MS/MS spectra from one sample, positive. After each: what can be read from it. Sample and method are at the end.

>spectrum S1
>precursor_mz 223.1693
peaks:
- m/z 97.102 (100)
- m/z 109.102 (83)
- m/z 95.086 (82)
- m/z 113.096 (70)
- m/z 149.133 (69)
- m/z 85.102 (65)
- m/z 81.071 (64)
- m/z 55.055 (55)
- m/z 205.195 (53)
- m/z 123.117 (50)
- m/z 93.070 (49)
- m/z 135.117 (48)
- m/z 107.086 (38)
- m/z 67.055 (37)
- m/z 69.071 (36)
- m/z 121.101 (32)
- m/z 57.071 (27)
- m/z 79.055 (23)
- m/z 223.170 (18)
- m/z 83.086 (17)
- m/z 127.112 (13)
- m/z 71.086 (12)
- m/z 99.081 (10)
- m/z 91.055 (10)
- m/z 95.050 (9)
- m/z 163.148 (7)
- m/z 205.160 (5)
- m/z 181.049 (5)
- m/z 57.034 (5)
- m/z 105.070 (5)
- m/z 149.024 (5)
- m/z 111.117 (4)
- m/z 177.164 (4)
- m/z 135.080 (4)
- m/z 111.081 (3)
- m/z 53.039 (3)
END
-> C14H23O2+; most likely C14H22O2 as [M+H]+. No structure assigned. Confidence 0.85. Collision energy 27.5.
Peak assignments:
- 223.170 = precursor
- 205.160 = C14H21O+ (H2O lost)
- 163.148 = C12H19+ (C2H4O2 lost)
- 149.133 = C11H17+ (C3H6O2 lost)
- 135.117 = C10H15+ (C4H8O2 lost)
- 127.112 = C8H15O+ (C6H8O lost)
- 123.117 = C9H15+
- 121.101 = C9H13+
- 113.096 = C7H13O+
- 111.117 = C8H15+
- 109.102 = C8H13+
- 107.086 = C8H11+
- 105.070 = C8H9+
- 99.081 = C6H11O+
- 97.102 = C7H13+
- 95.086 = C7H11+
- 95.050 = C6H7O+
- 93.070 = C7H9+
- 91.055 = C7H7+
- 85.102 = C6H13+
- 83.086 = C6H11+
- 81.071 = C6H9+
- 79.055 = C6H7+
- 71.086 = C5H11+
- 69.071 = C5H9+
- 67.055 = C5H7+
- 57.071 = C4H9+
- 57.034 = C3H5O+
- 55.055 = C4H7+

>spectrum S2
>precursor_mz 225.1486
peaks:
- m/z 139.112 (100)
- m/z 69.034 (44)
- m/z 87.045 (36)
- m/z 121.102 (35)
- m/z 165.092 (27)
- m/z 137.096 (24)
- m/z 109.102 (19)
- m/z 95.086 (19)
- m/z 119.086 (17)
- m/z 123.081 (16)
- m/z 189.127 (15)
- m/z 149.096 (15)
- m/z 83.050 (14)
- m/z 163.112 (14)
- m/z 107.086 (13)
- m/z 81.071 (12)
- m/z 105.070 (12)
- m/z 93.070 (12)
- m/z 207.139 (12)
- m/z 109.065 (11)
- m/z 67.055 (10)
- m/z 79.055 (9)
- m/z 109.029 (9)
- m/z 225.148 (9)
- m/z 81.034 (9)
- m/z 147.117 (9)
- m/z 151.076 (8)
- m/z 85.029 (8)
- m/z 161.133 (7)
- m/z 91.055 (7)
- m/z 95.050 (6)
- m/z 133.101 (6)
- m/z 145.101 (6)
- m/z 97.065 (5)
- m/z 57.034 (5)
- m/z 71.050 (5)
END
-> C13H21O3+; most likely C13H20O3 as [M+H]+. No structure assigned. Confidence 0.84. Collision energy 27.5.
Peak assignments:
- 225.148 = precursor
- 207.139 = C13H19O2+ (H2O lost)
- 189.127 = C13H17O+ (2 H2O lost)
- 165.092 = C10H13O2+ (C3H8O lost)
- 163.112 = C11H15O+ (C2H6O2 lost)
- 161.133 = C12H17+ (CH2O2 + H2O lost)
- 151.076 = C9H11O2+ (C4H10O lost)
- 149.096 = C10H13O+ (C3H8O2 lost)
- 147.117 = C11H15+ (C2H6O3 lost)
- 145.101 = C11H13+ (C2H8O3 lost)
- 139.112 = C9H15O+ (C4H6O2 lost)
- 137.096 = C9H13O+ (C4H8O2 lost)
- 133.101 = C10H13+ (C3H8O3 lost)
- 123.081 = C8H11O+
- 121.102 = C9H13+
- 119.086 = C9H11+
- 109.102 = C8H13+
- 109.065 = C7H9O+
- 109.029 = C6H5O2+
- 107.086 = C8H11+
- 105.070 = C8H9+
- 97.065 = C6H9O+
- 95.086 = C7H11+
- 95.050 = C6H7O+
- 93.070 = C7H9+
- 91.055 = C7H7+
- 87.045 = C4H7O2+
- 85.029 = C4H5O2+
- 83.050 = C5H7O+
- 81.071 = C6H9+
- 81.034 = C5H5O+
- 79.055 = C6H7+
- 71.050 = C4H7O+
- 69.034 = C4H5O+
- 67.055 = C5H7+
- 57.034 = C3H5O+

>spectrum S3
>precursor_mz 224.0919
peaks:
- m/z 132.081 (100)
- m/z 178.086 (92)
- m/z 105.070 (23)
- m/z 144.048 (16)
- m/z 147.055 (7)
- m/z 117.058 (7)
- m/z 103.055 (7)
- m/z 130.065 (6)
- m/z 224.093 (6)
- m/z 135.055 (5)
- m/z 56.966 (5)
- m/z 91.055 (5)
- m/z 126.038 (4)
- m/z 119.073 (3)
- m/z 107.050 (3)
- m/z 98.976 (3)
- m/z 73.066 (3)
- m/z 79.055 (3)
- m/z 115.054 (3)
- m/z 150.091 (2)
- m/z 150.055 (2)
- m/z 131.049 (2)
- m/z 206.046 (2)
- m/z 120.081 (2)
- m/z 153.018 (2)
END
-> [M+H]+ of C11H13NO4; best candidate, uncertain: 2-(carboxymethylamino)-3-phenylpropanoic acid, O=C(O)CNC(Cc1ccccc1)C(=O)O. Likely class: Carboxylic acids and derivatives. Confidence 0.50. Collision energy 27.5.
Peak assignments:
- 224.093 = precursor
- 178.086 = C10H12NO2+ (CH2O2 lost)
- 132.081 = C9H10N+ (C2H4O4 lost)
- 130.065 = C9H8N+ (C2H6O4 lost)
- 105.070 = C8H9+
- 103.055 = C8H7+
- 91.055 = C7H7+
Structure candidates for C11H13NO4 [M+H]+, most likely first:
- 2-(carboxymethylamino)-3-phenylpropanoic acid, O=C(O)CNC(Cc1ccccc1)C(=O)O, p=0.50
- none of these, p=0.50

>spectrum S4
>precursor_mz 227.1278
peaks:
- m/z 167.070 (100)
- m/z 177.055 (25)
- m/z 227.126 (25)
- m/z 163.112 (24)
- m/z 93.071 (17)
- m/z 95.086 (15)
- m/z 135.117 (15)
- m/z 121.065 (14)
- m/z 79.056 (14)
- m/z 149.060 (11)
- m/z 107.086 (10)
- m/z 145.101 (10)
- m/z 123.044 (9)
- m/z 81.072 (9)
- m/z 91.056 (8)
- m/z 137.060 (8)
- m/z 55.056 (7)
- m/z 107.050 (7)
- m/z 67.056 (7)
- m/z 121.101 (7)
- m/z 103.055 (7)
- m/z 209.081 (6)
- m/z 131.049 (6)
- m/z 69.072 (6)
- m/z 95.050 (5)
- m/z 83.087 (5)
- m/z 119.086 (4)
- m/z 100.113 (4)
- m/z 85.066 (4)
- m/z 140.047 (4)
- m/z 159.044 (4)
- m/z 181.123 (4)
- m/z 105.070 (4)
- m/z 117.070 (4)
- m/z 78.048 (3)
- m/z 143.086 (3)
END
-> C12H19O4+; most likely C12H18O4 as [M+H]+. No structure assigned. Confidence 0.84. Collision energy 27.5.
Peak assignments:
- 227.126 = precursor
- 167.070 = C9H11O3+ (C3H8O lost)
- 163.112 = C11H15O+ (CH2O2 + H2O lost)
- 149.060 = C9H9O2+ (C3H10O2 lost)
- 145.101 = C11H13+ (CH6O4 lost)
- 137.060 = C8H9O2+ (C4H10O2 lost)
- 135.117 = C10H15+ (C2H4O4 lost)
- 131.049 = C9H7O+ (C3H12O3 lost)
- 123.044 = C7H7O2+
- 121.101 = C9H13+
- 121.065 = C8H9O+
- 119.086 = C9H11+
- 107.086 = C8H11+
- 107.050 = C7H7O+
- 103.055 = C8H7+
- 95.086 = C7H11+
- 95.050 = C6H7O+
- 93.071 = C7H9+

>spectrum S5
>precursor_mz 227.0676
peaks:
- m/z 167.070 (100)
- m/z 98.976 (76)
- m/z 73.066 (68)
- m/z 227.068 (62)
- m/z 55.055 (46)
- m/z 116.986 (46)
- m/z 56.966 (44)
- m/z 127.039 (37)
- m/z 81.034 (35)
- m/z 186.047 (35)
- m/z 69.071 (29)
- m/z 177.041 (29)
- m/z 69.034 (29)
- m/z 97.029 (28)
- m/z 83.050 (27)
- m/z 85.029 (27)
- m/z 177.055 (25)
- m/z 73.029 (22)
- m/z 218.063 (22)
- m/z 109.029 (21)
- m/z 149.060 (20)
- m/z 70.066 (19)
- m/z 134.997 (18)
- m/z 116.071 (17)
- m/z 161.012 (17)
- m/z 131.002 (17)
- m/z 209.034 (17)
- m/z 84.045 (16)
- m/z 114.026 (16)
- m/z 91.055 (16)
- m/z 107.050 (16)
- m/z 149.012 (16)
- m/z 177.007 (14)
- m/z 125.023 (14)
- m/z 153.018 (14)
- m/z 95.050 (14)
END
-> Small ions: 153.018 C7H5O4+, 127.039 C6H7O3+, 125.023 C6H5O3+, 116.071 C5H10NO2+, 109.029 C6H5O2+, 107.050 C7H7O+, 97.029 C5H5O2+, 95.050 C6H7O+, 91.055 C7H7+, 84.045 C4H6NO+. Often a marker: 91.055 (benzyl or tropylium), 84.045 (glutamate or glutamine fragment); isomers are possible. Collision energy 27.5.

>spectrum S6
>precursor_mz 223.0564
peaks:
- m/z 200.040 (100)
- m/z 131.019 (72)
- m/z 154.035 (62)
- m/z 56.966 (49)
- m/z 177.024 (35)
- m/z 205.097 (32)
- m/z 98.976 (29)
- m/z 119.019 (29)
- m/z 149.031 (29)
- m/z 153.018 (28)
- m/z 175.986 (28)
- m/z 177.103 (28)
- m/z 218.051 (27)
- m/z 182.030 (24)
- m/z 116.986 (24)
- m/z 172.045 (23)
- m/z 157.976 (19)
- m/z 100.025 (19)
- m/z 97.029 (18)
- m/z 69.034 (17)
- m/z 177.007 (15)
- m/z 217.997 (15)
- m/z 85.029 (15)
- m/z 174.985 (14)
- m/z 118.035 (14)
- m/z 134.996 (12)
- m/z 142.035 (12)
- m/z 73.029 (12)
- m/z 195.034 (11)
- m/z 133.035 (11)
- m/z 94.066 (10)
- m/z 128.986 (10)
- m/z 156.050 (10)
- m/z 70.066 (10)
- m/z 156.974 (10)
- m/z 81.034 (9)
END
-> Small ions: 97.029 C5H5O2+. Collision energy 27.5.

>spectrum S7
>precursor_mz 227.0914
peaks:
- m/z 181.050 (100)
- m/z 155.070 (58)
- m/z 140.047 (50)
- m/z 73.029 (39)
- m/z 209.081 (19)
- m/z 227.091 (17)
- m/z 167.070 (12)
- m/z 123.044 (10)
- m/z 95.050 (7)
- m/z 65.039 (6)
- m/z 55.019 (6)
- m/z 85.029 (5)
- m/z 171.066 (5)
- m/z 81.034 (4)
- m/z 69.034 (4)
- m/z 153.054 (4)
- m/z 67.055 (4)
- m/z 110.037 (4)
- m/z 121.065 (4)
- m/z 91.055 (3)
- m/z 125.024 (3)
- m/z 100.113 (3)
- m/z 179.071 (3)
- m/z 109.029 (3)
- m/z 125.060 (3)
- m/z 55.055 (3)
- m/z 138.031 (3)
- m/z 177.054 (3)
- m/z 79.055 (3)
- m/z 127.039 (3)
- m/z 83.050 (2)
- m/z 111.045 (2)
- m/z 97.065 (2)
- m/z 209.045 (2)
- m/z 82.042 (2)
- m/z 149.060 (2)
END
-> [M+H]+ of C11H14O5; best candidate, uncertain: COc1cc(C(=O)CCO)cc(OC)c1O. Likely class: Organooxygen compounds. Confidence 0.67. Collision energy 27.5.
Peak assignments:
- 227.091 = precursor
- 209.081 = C11H13O4+ (H2O lost)
- 181.050 = C9H9O4+ (C2H6O lost)
- 171.066 = C8H11O4+ (C3H4O lost)
- 167.070 = C9H11O3+ (C2H4O2 lost)
- 155.070 = C8H11O3+ (C3H4O2 lost)
- 140.047 = C7H8O3+•
- 123.044 = C7H7O2+
- 95.050 = C6H7O+
- 85.029 = C4H5O2+
- 81.034 = C5H5O+
- 73.029 = C3H5O2+
- 65.039 = C5H5+
- 55.019 = C3H3O+
Structure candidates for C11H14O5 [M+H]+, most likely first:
- COc1cc(C(=O)CCO)cc(OC)c1O, p=0.67
- none of these, p=0.33

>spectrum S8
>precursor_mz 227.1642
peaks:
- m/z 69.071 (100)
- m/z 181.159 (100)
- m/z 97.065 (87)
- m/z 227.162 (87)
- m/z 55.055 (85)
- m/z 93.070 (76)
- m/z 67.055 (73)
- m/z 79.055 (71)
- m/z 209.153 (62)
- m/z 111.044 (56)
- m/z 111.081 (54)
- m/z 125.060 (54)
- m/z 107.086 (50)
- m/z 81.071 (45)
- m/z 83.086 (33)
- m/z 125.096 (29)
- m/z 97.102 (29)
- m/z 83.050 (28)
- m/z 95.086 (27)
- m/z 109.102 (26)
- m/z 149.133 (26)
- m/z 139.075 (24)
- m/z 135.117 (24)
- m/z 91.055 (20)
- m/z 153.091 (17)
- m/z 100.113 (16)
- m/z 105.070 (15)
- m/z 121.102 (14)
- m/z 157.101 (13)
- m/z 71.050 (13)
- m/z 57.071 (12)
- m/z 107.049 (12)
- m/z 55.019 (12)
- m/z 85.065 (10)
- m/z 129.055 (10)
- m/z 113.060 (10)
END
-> Mass differences fit H2O to 209.153, CH2O2 to 181.159. Small ions: 149.133 C11H17+, 135.117 C10H15+, 129.055 C6H9O3+, 125.096 C8H13O+, 125.060 C7H9O2+, 121.102 C9H13+, 113.060 C6H9O2+, 111.081 C7H11O+, 111.044 C6H7O2+, 109.102 C8H13+, 107.086 C8H11+, 97.102 C7H13+, 97.065 C6H9O+, 95.086 C7H11+, 93.070 C7H9+, 85.065 C5H9O+. Collision energy 27.5.

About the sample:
Species named by the depositors: Syzygium hancei
MS platform: Q Exactive
Title: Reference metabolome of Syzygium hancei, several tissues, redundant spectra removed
